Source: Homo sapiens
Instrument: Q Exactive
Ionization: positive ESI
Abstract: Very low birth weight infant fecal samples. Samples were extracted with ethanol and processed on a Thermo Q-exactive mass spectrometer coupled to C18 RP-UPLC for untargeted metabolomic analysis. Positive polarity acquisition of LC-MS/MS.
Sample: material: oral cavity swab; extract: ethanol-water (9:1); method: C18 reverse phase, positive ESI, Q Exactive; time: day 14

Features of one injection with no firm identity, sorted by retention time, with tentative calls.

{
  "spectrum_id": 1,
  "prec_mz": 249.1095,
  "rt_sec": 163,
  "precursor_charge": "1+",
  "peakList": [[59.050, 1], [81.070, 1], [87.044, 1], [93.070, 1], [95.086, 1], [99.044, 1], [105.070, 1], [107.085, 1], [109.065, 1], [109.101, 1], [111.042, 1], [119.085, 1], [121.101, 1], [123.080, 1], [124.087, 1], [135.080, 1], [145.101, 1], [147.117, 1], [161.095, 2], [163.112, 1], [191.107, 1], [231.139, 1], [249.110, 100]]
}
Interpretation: C12H18NaO4+; most likely C12H18O4 as [M+Na]+. No structure assigned.
Assigned peaks: 59.050 C3H7O+; 81.070 C6H9+; 87.044 C4H7O2+; 93.070 C7H9+; 95.086 C7H11+; 99.044 C5H7O2+; 105.070 C8H9+; 107.085 C8H11+; 109.065 C7H9O+; 109.101 C8H13+; 111.042 C4H8NaO2+; 119.085 C9H11+; 121.101 C9H13+; 123.080 C8H11O+; 135.080 C9H11O+; 145.101 C11H13+; 147.117 C11H15+; 163.112 C11H15O+ (loss of CH3NaO3); 191.107 C12H15O2+ (loss of H3NaO2); 249.110 C12H18NaO4+ (precursor)

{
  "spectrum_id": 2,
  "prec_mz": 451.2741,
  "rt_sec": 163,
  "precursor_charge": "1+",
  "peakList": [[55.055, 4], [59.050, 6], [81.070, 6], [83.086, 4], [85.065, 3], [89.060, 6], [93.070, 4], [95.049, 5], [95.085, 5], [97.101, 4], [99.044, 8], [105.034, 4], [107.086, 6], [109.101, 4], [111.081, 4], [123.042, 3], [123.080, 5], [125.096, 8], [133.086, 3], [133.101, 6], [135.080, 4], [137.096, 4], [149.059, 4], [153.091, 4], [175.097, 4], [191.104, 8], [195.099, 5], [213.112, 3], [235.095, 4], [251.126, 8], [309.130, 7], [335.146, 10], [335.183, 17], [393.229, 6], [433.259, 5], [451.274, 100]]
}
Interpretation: Fragments with one fitting formula: 133.101 C10H13+, 111.081 C7H11O+, 109.101 C8H13+, 107.086 C8H11+, 97.101 C7H13+, 95.085 C7H11+, 93.070 C7H9+, 89.060 C4H9O2+, 83.086 C6H11+, 81.070 C6H9+, 59.050 C3H7O+, 55.055 C4H7+.

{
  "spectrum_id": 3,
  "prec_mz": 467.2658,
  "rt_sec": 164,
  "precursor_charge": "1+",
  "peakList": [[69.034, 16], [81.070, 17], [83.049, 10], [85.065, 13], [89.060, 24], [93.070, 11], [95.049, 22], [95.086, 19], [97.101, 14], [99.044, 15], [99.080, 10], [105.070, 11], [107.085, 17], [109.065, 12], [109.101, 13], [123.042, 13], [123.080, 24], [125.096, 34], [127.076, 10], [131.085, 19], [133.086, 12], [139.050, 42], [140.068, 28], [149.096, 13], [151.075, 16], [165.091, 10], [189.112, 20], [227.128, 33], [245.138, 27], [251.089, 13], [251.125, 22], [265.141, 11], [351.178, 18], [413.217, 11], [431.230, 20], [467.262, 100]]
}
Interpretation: Fragments with one fitting formula: 139.050 C6H7N2O2+, 131.085 C10H11+, 127.076 C7H11O2+, 109.101 C8H13+, 107.085 C8H11+, 105.070 C8H9+, 97.101 C7H13+, 95.086 C7H11+, 93.070 C7H9+, 89.060 C4H9O2+, 81.070 C6H9+, 69.034 C4H5O+.

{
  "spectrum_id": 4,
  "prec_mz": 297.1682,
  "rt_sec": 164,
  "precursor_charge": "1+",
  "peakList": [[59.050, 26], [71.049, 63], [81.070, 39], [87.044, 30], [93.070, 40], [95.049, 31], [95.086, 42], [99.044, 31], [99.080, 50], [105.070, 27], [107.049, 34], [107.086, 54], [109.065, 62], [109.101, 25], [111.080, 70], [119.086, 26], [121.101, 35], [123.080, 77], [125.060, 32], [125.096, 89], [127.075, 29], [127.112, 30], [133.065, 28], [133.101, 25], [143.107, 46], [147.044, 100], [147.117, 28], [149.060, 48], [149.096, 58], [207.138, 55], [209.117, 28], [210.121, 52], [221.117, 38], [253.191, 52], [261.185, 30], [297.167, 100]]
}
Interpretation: Fragments with one fitting formula: 149.096 C10H13O+, 147.117 C11H15+, 133.101 C10H13+, 121.101 C9H13+, 119.086 C9H11+, 109.101 C8H13+, 107.086 C8H11+, 105.070 C8H9+, 95.086 C7H11+, 93.070 C7H9+, 87.044 C4H7O2+, 81.070 C6H9+, 71.049 C4H7O+, 59.050 C3H7O+. Formula candidates: C16H25O5+, score 0.25.

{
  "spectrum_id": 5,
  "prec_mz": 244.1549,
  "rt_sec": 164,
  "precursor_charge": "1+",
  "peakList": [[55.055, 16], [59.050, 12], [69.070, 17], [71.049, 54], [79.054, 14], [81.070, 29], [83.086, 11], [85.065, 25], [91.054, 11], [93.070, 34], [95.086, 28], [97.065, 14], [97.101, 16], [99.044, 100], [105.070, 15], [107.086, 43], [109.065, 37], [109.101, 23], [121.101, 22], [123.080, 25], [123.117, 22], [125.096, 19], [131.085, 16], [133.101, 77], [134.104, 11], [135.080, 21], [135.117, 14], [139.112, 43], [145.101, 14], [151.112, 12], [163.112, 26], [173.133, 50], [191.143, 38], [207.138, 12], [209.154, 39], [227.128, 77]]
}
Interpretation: C12H22NO4+; most likely C12H18O4 as [M+NH4]+. No structure assigned.
Assigned peaks: 55.055 C4H7+; 59.050 C3H7O+; 69.070 C5H9+; 71.049 C4H7O+; 79.054 C6H7+; 81.070 C6H9+; 83.086 C6H11+; 85.065 C5H9O+; 91.054 C7H7+; 93.070 C7H9+; 95.086 C7H11+; 97.065 C6H9O+; 97.101 C7H13+; 99.044 C5H7O2+; 105.070 C8H9+; 107.086 C8H11+; 109.065 C7H9O+; 109.101 C8H13+; 121.101 C9H13+; 123.080 C8H11O+; 123.117 C9H15+; 125.096 C8H13O+; 131.085 C10H11+; 133.101 C10H13+; 135.080 C9H11O+; 135.117 C10H15+; 139.112 C9H15O+; 145.101 C11H13+ (loss of CH9NO4); 151.112 C10H15O+ (loss of C2H7NO3); 163.112 C11H15O+ (loss of CH7NO3); 227.128 C12H19O4+ (loss of NH3)

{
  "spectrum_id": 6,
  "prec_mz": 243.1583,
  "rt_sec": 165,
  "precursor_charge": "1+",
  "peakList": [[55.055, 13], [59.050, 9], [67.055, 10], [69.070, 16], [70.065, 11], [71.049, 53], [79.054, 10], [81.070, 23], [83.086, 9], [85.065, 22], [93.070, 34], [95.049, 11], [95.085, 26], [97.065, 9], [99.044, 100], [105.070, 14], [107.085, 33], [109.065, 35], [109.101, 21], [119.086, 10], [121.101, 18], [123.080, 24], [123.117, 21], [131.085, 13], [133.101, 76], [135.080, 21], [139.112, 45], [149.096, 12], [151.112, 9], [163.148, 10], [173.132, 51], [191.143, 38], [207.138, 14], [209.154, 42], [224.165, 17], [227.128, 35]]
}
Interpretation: Losses from the precursor: 2 H2O to 207.138. Fragments with one fitting formula: 163.148 C12H19+, 123.117 C9H15+, 121.101 C9H13+, 109.101 C8H13+, 107.085 C8H11+, 95.085 C7H11+, 93.070 C7H9+, 83.086 C6H11+, 81.070 C6H9+, 79.054 C6H7+, 71.049 C4H7O+, 70.065 C4H8N+, 69.070 C5H9+, 67.055 C5H7+, 59.050 C3H7O+, 55.055 C4H7+.

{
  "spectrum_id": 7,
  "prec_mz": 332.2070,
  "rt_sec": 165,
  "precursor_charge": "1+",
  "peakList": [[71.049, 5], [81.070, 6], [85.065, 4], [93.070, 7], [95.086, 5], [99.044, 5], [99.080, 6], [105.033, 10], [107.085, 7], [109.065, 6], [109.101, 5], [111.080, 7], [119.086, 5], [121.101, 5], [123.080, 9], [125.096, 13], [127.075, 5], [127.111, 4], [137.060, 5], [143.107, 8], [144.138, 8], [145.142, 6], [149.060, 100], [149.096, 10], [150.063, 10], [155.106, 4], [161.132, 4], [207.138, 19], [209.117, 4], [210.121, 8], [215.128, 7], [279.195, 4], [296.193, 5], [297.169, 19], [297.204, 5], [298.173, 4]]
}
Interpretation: Losses from the precursor: H2O + NH3 to 297.169. Fragments with one fitting formula: 107.085 C8H11+, 95.086 C7H11+, 93.070 C7H9+, 81.070 C6H9+. Formula candidates: C16H30NO6+, score 0.42.

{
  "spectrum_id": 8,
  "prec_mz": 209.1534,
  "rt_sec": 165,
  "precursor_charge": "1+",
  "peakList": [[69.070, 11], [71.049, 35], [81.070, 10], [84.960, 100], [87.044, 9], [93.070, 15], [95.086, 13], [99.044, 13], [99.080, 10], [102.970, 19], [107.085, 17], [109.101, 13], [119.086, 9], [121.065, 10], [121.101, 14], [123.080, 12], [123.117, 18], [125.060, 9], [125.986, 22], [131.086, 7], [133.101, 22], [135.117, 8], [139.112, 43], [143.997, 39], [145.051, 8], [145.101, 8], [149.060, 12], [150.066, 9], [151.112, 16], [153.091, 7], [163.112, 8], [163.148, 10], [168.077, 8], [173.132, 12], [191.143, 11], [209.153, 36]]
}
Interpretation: C13H21O2+; most likely C13H20O2 as [M+H]+. No structure assigned.
Assigned peaks: 69.070 C5H9+; 71.049 C4H7O+; 81.070 C6H9+; 87.044 C4H7O2+; 93.070 C7H9+; 95.086 C7H11+; 99.044 C5H7O2+; 99.080 C6H11O+; 107.085 C8H11+; 109.101 C8H13+; 119.086 C9H11+ (loss of C4H10O2); 121.065 C8H9O+ (loss of C5H12O); 121.101 C9H13+ (loss of C4H8O2); 123.080 C8H11O+ (loss of C5H10O); 123.117 C9H15+ (loss of C4H6O2); 125.060 C7H9O2+ (loss of C6H12); 131.086 C10H11+ (loss of C3H10O2); 133.101 C10H13+ (loss of C3H8O2); 135.117 C10H15+ (loss of C3H6O2); 139.112 C9H15O+ (loss of C4H6O); 145.101 C11H13+ (loss of C2H8O2); 151.112 C10H15O+ (loss of C3H6O); 153.091 C9H13O2+ (loss of C4H8); 163.112 C11H15O+ (loss of C2H6O); 163.148 C12H19+ (loss of CH2O2); 173.132 C13H17+ (loss of 2 H2O); 191.143 C13H19O+ (loss of H2O); 209.153 C13H21O2+ (precursor)

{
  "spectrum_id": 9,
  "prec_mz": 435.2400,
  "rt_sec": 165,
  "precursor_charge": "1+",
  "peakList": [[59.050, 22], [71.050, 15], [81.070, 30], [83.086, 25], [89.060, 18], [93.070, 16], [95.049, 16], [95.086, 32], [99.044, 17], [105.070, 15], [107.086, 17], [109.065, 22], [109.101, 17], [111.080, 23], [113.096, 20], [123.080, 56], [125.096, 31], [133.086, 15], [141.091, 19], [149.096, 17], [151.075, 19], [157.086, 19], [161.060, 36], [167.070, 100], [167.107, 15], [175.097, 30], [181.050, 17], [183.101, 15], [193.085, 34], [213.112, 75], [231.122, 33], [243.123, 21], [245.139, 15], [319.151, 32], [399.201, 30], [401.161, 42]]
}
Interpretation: Fragments with one fitting formula: 157.086 C8H13O3+, 149.096 C10H13O+, 133.086 C6H13O3+, 125.096 C8H13O+, 109.101 C8H13+, 107.086 C8H11+, 105.070 C8H9+, 99.044 C5H7O2+, 95.086 C7H11+, 93.070 C7H9+, 89.060 C4H9O2+, 83.086 C6H11+, 81.070 C6H9+, 71.050 C4H7O+, 59.050 C3H7O+. Formula candidates: C24H35O7+, score 0.14.

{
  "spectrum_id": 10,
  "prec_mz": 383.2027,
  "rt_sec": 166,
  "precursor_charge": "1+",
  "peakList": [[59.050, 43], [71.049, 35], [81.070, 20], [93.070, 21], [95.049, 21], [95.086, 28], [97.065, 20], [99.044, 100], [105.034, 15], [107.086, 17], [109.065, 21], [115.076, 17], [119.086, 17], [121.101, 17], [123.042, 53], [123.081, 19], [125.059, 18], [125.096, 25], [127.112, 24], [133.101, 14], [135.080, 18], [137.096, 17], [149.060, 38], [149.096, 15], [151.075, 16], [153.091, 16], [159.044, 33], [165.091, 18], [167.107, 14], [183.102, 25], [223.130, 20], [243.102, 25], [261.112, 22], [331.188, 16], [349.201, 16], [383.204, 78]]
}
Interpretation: Tentative composition C18H32NaO7+. This ion alone may not settle the call.
Assigned peaks: 59.050 C3H7O+; 71.049 C4H7O+; 81.070 C6H9+; 93.070 C7H9+; 95.049 C6H7O+; 95.086 C7H11+; 97.065 C6H9O+; 99.044 C5H7O2+; 105.034 C7H5O+; 107.086 C8H11+; 109.065 C7H9O+; 115.076 C6H11O2+; 119.086 C9H11+; 121.101 C9H13+; 123.042 C5H8NaO2+; 123.081 C8H11O+; 125.059 C7H9O2+; 125.096 C8H13O+; 127.112 C8H15O+; 133.101 C10H13+; 135.080 C9H11O+; 137.096 C9H13O+; 149.060 C9H9O2+; 149.096 C10H13O+; 151.075 C9H11O2+; 153.091 C9H13O2+; 159.044 C10H7O2+; 165.091 C10H13O2+; 167.107 C10H15O2+; 183.102 C10H15O3+; 223.130 C11H20NaO3+; 383.204 C18H32NaO7+ (precursor)

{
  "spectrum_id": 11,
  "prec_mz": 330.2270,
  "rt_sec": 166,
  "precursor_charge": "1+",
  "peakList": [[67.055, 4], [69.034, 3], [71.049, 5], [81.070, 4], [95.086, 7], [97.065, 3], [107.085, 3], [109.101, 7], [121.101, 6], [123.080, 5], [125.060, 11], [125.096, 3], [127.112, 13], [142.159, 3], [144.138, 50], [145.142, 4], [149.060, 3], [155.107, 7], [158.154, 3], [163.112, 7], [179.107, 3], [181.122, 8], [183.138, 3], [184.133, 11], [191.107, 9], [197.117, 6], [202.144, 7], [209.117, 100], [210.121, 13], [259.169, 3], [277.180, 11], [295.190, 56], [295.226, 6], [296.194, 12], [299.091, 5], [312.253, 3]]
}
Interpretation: Composition C17H32NO5+; not identified further.
Assigned peaks: 71.049 C4H7O+; 81.070 C6H9+; 95.086 C7H11+; 109.101 C8H13+; 121.101 C9H13+; 123.080 C8H11O+; 125.060 C7H9O2+; 127.112 C8H15O+; 155.107 C9H15O2+; 163.112 C11H15O+; 181.122 C11H17O2+; 184.133 C10H18NO2+; 197.117 C11H17O3+; 202.144 C10H20NO3+; 277.180 C17H25O3+ (loss of 2 H2O + NH3); 295.190 C17H27O4+ (loss of H2O + NH3)

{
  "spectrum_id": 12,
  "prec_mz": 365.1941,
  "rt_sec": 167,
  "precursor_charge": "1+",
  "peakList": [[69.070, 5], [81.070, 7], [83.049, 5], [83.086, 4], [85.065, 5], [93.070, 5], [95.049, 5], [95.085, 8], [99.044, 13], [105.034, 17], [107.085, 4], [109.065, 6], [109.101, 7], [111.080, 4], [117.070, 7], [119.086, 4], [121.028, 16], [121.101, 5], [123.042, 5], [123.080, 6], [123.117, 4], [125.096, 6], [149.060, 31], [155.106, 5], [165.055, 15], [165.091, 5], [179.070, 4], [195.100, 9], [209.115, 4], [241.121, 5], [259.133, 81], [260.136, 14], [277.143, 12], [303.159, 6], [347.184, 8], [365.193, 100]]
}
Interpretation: Losses from the precursor: H2O to 347.184. Fragments with one fitting formula: 121.101 C9H13+, 119.086 C9H11+, 117.070 C9H9+, 109.101 C8H13+, 107.085 C8H11+, 95.085 C7H11+, 93.070 C7H9+, 83.086 C6H11+, 83.049 C5H7O+, 81.070 C6H9+, 69.070 C5H9+. Formula candidates: C18H30NaO6+, score 0.12.

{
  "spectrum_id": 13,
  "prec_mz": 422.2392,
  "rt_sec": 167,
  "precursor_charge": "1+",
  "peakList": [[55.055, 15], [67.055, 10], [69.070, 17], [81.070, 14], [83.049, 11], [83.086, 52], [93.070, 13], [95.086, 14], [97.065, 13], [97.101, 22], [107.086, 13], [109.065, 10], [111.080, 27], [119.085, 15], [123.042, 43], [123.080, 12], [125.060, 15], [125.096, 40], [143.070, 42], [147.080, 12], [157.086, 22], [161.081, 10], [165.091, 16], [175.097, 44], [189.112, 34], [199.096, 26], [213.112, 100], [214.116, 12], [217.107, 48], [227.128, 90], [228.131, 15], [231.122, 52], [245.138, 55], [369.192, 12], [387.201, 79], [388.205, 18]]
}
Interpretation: Tentative composition C19H36NO9+.
Assigned peaks: 55.055 C4H7+; 67.055 C5H7+; 69.070 C5H9+; 81.070 C6H9+; 83.049 C5H7O+; 83.086 C6H11+; 93.070 C7H9+; 95.086 C7H11+; 97.065 C6H9O+; 97.101 C7H13+; 107.086 C8H11+; 109.065 C7H9O+; 111.080 C7H11O+; 119.085 C9H11+; 123.080 C8H11O+; 125.060 C7H9O2+; 125.096 C8H13O+; 143.070 C7H11O3+; 147.080 C10H11O+; 157.086 C8H13O3+; 161.081 C7H13O4+; 165.091 C10H13O2+; 175.097 C8H15O4+; 189.112 C9H17O4+; 199.096 C10H15O4+; 213.112 C11H17O4+; 217.107 C10H17O5+; 227.128 C12H19O4+; 231.122 C11H19O5+; 245.138 C12H21O5+; 369.192 C19H29O7+ (loss of 2 H2O + NH3); 387.201 C19H31O8+ (loss of H2O + NH3)

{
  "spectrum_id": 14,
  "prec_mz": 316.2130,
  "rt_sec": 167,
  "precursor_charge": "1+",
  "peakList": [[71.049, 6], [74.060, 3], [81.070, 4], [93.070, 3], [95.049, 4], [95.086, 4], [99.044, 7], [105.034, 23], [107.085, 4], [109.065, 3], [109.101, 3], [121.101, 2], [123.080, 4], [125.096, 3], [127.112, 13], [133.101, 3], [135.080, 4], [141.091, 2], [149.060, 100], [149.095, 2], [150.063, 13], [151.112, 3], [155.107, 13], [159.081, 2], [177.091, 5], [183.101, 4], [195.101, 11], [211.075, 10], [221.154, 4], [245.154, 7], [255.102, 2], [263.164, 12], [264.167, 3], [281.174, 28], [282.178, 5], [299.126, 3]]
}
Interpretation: C16H30NO5+; most likely C16H26O5 as [M+NH4]+. No structure assigned.
Assigned peaks: 71.049 C4H7O+; 99.044 C5H7O2+; 105.034 C7H5O+; 127.112 C8H15O+; 149.060 C9H9O2+; 155.107 C9H15O2+; 245.154 C16H21O2+ (loss of H9NO3); 263.164 C16H23O3+ (loss of 2 H2O + NH3); 281.174 C16H25O4+ (loss of H2O + NH3)

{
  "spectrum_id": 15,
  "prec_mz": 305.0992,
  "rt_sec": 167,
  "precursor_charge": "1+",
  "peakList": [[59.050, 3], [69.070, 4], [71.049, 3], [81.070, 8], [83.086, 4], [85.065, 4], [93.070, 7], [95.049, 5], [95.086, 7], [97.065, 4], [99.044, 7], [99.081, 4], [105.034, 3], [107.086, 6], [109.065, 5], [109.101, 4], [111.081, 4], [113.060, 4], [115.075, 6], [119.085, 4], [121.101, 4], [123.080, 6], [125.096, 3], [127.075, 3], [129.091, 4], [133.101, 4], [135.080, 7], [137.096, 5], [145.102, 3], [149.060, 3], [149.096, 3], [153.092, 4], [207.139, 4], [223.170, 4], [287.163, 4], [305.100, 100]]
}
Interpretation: C14H18NaO6+; most likely C14H18O6 as [M+Na]+. No structure assigned.
Assigned peaks: 59.050 C3H7O+; 69.070 C5H9+; 71.049 C4H7O+; 81.070 C6H9+; 83.086 C6H11+; 85.065 C5H9O+; 93.070 C7H9+; 95.049 C6H7O+; 95.086 C7H11+; 97.065 C6H9O+; 99.044 C5H7O2+; 99.081 C6H11O+; 105.034 C7H5O+; 107.086 C8H11+; 109.065 C7H9O+; 109.101 C8H13+; 111.081 C7H11O+; 113.060 C6H9O2+; 115.075 C6H11O2+; 119.085 C9H11+; 121.101 C9H13+; 123.080 C8H11O+; 125.096 C8H13O+; 127.075 C7H11O2+; 129.091 C7H13O2+; 133.101 C10H13+; 135.080 C9H11O+; 137.096 C9H13O+; 145.102 C11H13+; 149.060 C9H9O2+; 149.096 C10H13O+; 153.092 C9H13O2+; 305.100 C14H18NaO6+ (precursor)
Ranked candidates for C14H18O6 [M+Na]+: 12% diethyl 2,5-dioxobicyclo[2.2.2]octane-1,4-dicarboxylate, CCOC(=O)C12CCC(C(=O)OCC)(CC1=O)C(=O)C2; 88% none of these

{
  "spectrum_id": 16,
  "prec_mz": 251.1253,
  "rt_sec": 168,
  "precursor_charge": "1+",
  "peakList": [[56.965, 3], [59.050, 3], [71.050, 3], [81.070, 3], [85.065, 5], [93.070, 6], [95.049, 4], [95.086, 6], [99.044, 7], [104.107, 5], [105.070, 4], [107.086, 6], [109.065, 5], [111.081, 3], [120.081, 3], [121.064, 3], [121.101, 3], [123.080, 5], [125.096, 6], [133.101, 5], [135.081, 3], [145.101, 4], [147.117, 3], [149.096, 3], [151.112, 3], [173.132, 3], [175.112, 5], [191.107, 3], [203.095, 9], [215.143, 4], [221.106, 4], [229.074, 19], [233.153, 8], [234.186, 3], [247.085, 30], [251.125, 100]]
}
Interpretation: Fragments with one fitting formula: 121.101 C9H13+, 120.081 C8H10N+, 111.081 C7H11O+, 107.086 C8H11+, 104.107 C5H14NO+, 95.086 C7H11+, 93.070 C7H9+, 81.070 C6H9+, 71.050 C4H7O+, 59.050 C3H7O+.
